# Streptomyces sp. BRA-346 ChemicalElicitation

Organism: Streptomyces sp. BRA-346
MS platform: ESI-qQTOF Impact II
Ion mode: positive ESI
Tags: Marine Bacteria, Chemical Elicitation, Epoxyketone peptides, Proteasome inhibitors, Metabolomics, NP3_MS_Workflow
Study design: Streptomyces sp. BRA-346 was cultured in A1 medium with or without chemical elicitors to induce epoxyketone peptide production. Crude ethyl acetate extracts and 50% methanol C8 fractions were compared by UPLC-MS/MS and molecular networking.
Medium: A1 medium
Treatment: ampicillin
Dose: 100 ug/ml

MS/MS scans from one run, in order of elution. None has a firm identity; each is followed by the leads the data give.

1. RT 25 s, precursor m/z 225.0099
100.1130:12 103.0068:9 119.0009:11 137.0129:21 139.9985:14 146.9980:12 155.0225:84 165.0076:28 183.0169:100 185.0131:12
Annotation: Ion formula probably C7H10KN2O2S+. This spectrum alone may not be enough to confirm it.

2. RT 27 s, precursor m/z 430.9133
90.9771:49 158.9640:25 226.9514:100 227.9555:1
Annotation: Reads as inorganic or metal-containing ion.

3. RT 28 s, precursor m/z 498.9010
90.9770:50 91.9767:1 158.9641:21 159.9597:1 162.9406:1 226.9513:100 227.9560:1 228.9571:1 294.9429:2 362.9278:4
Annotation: Reads as inorganic or metal-containing ion.

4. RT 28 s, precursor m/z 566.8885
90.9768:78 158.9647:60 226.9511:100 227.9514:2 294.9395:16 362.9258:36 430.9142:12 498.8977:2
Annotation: Reads as inorganic or metal-containing ion.

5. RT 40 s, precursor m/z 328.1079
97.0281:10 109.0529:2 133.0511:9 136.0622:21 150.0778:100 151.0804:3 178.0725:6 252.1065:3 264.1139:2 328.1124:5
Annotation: Ion C12H18N5O4S+, likely [M+H]+ of C12H17N5O4S; structure open.
Peak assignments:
97.0281 C5H5O2+
136.0622 C5H6N5+ (C7H12O4S lost)
150.0778 C6H8N5+ (C6H10O4S lost)
178.0725 C7H8N5O+ (C5H10O3S lost)
328.1124 precursor

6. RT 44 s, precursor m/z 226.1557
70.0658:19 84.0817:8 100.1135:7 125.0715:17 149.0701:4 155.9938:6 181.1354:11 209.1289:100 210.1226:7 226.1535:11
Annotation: Ion C11H20N3O2+, likely [M+H]+ of C11H19N3O2; structure open. Likely class: Carboxylic acids and derivatives.
Ranked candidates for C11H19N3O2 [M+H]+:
NCCCCC1NC(=O)C2CCCN2C1=O, p=30%
not listed, p=70%
Peak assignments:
70.0658 C4H8N+ (C7H12N2O2 lost)
84.0817 C5H10N+ (C6H10N2O2 lost)
125.0715 C6H9N2O+ (C5H11NO lost)
209.1289 C11H17N2O2+ (NH3 lost)
226.1535 precursor

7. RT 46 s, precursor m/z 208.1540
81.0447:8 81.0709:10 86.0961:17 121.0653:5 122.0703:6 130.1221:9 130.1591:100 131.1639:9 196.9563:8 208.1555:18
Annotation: By mass alone: 130.1591 C8H20N+, 86.0961 C5H12N+, 81.0447 C4H5N2+. Formula candidates: C9H22NO4+ 0.47. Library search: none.

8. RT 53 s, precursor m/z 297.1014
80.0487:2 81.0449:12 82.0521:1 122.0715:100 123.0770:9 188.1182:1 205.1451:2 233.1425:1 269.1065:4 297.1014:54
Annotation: Ion formula probably C12H17N4O3S+.
Peak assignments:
81.0449 C4H5N2+
122.0715 C6H8N3+ (C6H9NO3S lost)
297.1014 precursor

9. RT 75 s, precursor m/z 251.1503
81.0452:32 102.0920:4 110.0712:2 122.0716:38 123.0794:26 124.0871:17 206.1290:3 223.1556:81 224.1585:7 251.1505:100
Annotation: Ion C12H19N4O2+, likely [M+H]+ of C12H18N4O2; structure open.
Ranked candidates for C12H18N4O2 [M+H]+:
CC(=CCCO)N(C=O)Cc1cnc(C)nc1N, p=19%
CCC(=O)C(C)N(C=O)Cc1cnc(C)nc1N (in silico), p=9%
not listed, p=72%
Peak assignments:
81.0452 C4H5N2+ (C8H14N2O2 lost)
102.0920 C5H12NO+ (C7H7N3O lost)
122.0716 C6H8N3+ (C6H11NO2 lost)
123.0794 C6H9N3+•
124.0871 C6H10N3+ (C6H9NO2 lost)
223.1556 C11H19N4O+ (CO lost)
251.1505 precursor

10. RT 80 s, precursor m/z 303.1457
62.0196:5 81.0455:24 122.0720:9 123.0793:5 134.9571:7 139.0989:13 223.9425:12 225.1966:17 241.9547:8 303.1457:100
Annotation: By mass alone: 81.0455 C4H5N2+. No formula scored well. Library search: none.

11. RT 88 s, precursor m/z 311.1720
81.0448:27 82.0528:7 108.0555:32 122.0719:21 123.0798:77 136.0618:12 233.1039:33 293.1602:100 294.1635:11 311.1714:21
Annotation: By mass alone: 108.0555 C5H6N3+, 81.0448 C4H5N2+. No formula scored well. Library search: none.

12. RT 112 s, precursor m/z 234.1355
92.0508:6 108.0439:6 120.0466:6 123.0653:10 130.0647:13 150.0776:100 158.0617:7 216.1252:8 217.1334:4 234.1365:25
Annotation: Ion C11H16N5O+, likely [M+H]+ of C11H15N5O; structure open.
Ranked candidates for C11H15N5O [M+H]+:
N-methyl-9-[(5R)-5-methyloxolan-2-yl]purin-6-amine, CNc1ncnc2c1ncn2C1CCC(C)O1, p=6%
N-methyl-9-(oxan-2-yl)purin-6-amine, CNc1ncnc2c1ncn2C1CCCCO1, p=4%
not listed, p=90%
Peak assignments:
92.0508 C6H6N+ (C5H10N4O lost)
130.0647 C9H8N+ (C2H8N4O lost)
150.0776 C6H8N5+ (C5H8O lost)
216.1252 C11H14N5+ (H2O lost)
234.1365 precursor

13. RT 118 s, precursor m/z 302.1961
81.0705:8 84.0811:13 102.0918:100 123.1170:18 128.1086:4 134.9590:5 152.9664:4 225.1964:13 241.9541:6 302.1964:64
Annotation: By mass alone: 123.1170 C9H15+, 84.0811 C5H10N+, 81.0705 C6H9+. Formula candidates: C15H28NO5+ 0.36. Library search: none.

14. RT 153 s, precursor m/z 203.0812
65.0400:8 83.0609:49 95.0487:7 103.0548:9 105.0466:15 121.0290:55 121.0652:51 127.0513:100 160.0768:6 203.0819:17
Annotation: Ion C11H11N2O2+, likely [M+H]+ of C11H10N2O2; structure open.
Ranked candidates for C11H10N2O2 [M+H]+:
(4-hydroxyphenyl)-(1-methylimidazol-2-yl)methanone, Cn1ccnc1C(=O)c1ccc(O)cc1, p=19%
3-(furan-2-yl)-1-(1-methylimidazol-2-yl)prop-2-en-1-one, Cn1ccnc1C(=O)C=Cc1ccco1, p=9%
Cn1ccnc1C(=O)c1ccccc1O (in silico), p=4%
not listed, p=68%
Peak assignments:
83.0609 C4H7N2+ (C7H4O2 lost)
95.0487 C6H7O+ (C5H4N2O lost)
103.0548 C8H7+ (C3H4N2O2 lost)
121.0290 C7H5O2+ (C4H6N2 lost)
121.0652 C8H9O+ (C3H2N2O lost)
127.0513 C5H7N2O2+ (C6H4 lost)
160.0768 C10H10NO+ (HNCO lost)
203.0819 precursor

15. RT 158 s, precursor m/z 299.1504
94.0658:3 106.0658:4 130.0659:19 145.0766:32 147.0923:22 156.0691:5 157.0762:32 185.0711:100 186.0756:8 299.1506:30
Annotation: Ion formula probably C16H19N4O2+.
Peak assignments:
106.0658 C7H8N+ (C9H11N3O2 lost)
130.0659 C9H8N+ (C7H11N3O2 lost)
145.0766 C9H9N2+ (C7H10N2O2 lost)
147.0923 C9H11N2+ (C7H8N2O2 lost)
157.0762 C10H9N2+ (C6H10N2O2 lost)
185.0711 C11H9N2O+ (C5H10N2O lost)
299.1506 precursor

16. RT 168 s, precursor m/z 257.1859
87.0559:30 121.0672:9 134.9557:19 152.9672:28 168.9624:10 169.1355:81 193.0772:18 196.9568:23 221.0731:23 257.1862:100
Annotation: By mass alone: 87.0559 C3H7N2O+. No formula scored well. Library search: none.

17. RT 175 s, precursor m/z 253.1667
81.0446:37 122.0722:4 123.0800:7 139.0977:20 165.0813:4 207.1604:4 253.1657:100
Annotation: Ion formula probably C12H21N4O2+.
Peak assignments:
81.0446 C4H5N2+ (C8H16N2O2 lost)
122.0722 C6H8N3+ (C6H13NO2 lost)
123.0800 C6H9N3+•
139.0977 C6H11N4+ (C6H10O2 lost)
207.1604 C11H19N4+ (CH2O2 lost)
253.1657 precursor

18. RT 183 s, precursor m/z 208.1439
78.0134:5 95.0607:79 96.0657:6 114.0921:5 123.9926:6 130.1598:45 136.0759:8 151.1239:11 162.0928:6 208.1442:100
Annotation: Ion formula probably C11H18N3O+.
Peak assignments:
95.0607 C5H7N2+ (C6H11NO lost)
114.0921 C6H12NO+ (C5H6N2 lost)
136.0759 C8H10NO+ (C3H8N2 lost)
151.1239 C9H15N2+ (C2H3NO lost)
162.0928 C10H12NO+ (CH6N2 lost)
208.1442 precursor

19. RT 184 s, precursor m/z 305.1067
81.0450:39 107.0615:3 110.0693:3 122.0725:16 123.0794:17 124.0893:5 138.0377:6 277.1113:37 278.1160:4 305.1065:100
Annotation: Ion formula probably C14H17N4O2S+.
Peak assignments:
81.0450 C4H5N2+
107.0615 C6H7N2+ (C8H10N2O2S lost)
122.0725 C6H8N3+ (C8H9NO2S lost)
123.0794 C6H9N3+•
138.0377 C7H8NS+ (C7H9N3O2 lost)
305.1065 precursor

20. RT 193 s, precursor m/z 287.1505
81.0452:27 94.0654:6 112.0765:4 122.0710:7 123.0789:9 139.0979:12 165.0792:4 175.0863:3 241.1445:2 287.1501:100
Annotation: Ion formula probably C15H19N4O2+.
Ranked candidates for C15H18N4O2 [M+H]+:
Cc1ncc(CNC(=O)C(O)Cc2ccccc2)c(N)n1 (in silico), p=18%
not listed, p=82%
Peak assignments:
81.0452 C4H5N2+
94.0654 C6H8N+ (C9H11N3O2 lost)
112.0765 C6H10NO+ (C9H9N3O lost)
122.0710 C6H8N3+ (C9H11NO2 lost)
123.0789 C6H9N3+•
139.0979 C6H11N4+ (C9H8O2 lost)
165.0792 C9H11NO2+•
241.1445 C14H17N4+ (CH2O2 lost)
287.1501 precursor

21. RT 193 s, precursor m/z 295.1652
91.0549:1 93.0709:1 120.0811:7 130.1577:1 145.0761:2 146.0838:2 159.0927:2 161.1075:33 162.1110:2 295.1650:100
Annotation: Ion formula probably C15H23N2O4+.
Peak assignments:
120.0811 C8H10N+ (C7H13NO4 lost)
145.0761 C9H9N2+ (C6H14O4 lost)
159.0927 C10H11N2+ (C5H12O4 lost)
161.1075 C10H13N2+ (C5H10O4 lost)
295.1650 precursor

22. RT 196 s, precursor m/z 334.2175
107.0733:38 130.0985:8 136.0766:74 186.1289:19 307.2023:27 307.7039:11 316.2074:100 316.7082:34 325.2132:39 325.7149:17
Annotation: Neutral losses: H2O to 316.2074. By mass alone: 136.0766 C8H10NO+. No formula scored well. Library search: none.

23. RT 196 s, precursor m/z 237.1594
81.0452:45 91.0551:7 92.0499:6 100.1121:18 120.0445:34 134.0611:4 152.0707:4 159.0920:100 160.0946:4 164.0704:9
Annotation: Tentatively Procaine, CCN(CC)CCOC(=O)c1ccc(N)cc1 (C13H20N2O2, [M+H]+).
Ranked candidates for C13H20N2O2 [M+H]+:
Procaine, CCN(CC)CCOC(=O)c1ccc(N)cc1, p=67%
Metabutethamine, CC(C)CNCCOC(=O)c1cccc(N)c1, p=13%
2-(diethylamino)ethyl 1H-azepine-4-carboxylate, CCN(CC)CCOC(=O)C1=CC=CNC=C1, p=9%
butethamine, CC(C)CNCCOC(=O)c1ccc(N)cc1, p=5%
not listed, p=6%
Peak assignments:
81.0452 C4H5N2+ (C9H16O2 lost)
91.0551 C7H7+ (C6H14N2O2 lost)
92.0499 C6H6N+ (C7H15NO2 lost)
100.1121 C6H14N+ (C7H7NO2 lost)
120.0445 C7H6NO+ (C6H15NO lost)
152.0707 C8H10NO2+ (C5H11N lost)
159.0920 C10H11N2+ (C3H10O2 lost)
164.0704 C9H10NO2+ (C4H11N lost)

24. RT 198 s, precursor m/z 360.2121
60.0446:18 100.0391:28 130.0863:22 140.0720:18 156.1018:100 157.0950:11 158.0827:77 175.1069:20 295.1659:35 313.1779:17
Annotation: By mass alone: 158.0827 C7H12NO3+, 140.0720 C7H10NO2+, 100.0391 C4H6NO2+, 60.0446 C2H6NO+. No formula scored well. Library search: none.

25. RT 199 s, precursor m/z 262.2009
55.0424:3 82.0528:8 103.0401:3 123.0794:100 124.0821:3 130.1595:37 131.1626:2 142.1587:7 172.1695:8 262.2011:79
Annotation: Neutral losses: C5H8O4 to 130.1595. By mass alone: 130.1595 C8H20N+. No formula scored well. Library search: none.

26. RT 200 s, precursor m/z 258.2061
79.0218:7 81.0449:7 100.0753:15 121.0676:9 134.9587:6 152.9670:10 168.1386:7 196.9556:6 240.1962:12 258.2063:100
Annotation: Neutral losses: H2O to 240.1962. No formula scored well. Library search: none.

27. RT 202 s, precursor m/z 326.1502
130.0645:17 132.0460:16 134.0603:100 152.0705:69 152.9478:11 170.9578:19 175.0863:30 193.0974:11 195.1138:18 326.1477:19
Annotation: Ion formula probably C18H20N3O3+.
Peak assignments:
134.0603 C8H8NO+ (C10H12N2O2 lost)
152.0705 C8H10NO2+ (C10H10N2O lost)
193.0974 C10H13N2O2+ (C8H7NO lost)
195.1138 C10H15N2O2+ (C8H5NO lost)
326.1477 precursor

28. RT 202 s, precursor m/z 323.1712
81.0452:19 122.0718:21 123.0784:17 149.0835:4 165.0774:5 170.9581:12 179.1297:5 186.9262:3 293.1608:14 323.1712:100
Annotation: Neutral losses: CH2O to 293.1608. By mass alone: 81.0452 C4H5N2+. No formula scored well. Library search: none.

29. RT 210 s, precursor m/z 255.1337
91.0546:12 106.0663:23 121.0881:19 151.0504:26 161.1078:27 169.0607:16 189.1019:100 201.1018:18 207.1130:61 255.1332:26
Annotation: Ion C12H19N2O4+, likely [M+H]+ of C12H18N2O4; structure open.
Peak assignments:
91.0546 C7H7+ (C5H12N2O4 lost)
106.0663 C7H8N+ (C5H11NO4 lost)
151.0504 C7H7N2O2+ (C5H12O2 lost)
161.1078 C10H13N2+ (C2H6O4 lost)
169.0607 C7H9N2O3+ (C5H10O lost)
207.1130 C11H15N2O2+ (CH4O2 lost)
255.1332 precursor

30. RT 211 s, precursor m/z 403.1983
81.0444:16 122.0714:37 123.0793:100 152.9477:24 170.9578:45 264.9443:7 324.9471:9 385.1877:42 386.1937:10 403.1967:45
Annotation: Neutral losses: H2O to 385.1877. By mass alone: 122.0714 C6H8N3+, 81.0444 C4H5N2+. No formula scored well. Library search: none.

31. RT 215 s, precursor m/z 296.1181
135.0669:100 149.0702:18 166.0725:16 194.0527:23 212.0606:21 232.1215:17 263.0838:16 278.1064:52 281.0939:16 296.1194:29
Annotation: Ion C12H18N5O2S+, likely [M+H]+ of C12H17N5O2S; structure open.
Peak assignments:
135.0669 C6H7N4+ (C6H11NO2S lost)
149.0702 C6H7N5+•
166.0725 C6H8N5O+ (C6H10OS lost)
194.0527 C9H10N2OS+•
212.0606 C7H10N5OS+ (C5H8O lost)
232.1215 C11H14N5O+ (CH4OS lost)
263.0838 C11H13N5OS+•
281.0939 C11H15N5O2S+•
296.1194 precursor

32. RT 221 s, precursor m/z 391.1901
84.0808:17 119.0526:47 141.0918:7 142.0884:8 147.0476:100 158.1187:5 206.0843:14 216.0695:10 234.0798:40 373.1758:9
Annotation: Ion C17H31N2O6S+, likely [M+H]+ of C17H30N2O6S; structure open.
Peak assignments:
84.0808 C5H10N+
119.0526 C5H11OS+
141.0918 C8H13O2+
147.0476 C6H11O2S+
158.1187 C8H16NO2+
206.0843 C14H10N2+•
216.0695 C9H14NO3S+ (C8H17NO3 lost)
234.0798 C9H16NO4S+ (C8H15NO2 lost)

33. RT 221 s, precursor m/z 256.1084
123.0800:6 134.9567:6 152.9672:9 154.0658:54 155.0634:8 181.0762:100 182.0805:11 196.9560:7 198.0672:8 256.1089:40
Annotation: Neutral losses: C2H5NO2 to 181.0762. Formula candidates: C14H14N3O2+ 0.77. If right, neutral C14H13N3O2, [M+H]+. Under C14H14N3O2+: fragment formulas: 198.0672 C11H8N3O+, 181.0762 C12H9N2+, 154.0658 C11H8N+. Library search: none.

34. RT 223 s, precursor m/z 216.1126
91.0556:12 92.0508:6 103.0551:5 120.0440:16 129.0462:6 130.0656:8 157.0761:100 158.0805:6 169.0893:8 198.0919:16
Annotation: By mass alone: 157.0761 C10H9N2+, 130.0656 C9H8N+, 103.0551 C8H7+, 92.0508 C6H6N+. Formula candidates: C12H14N3O+ 0.09. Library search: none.
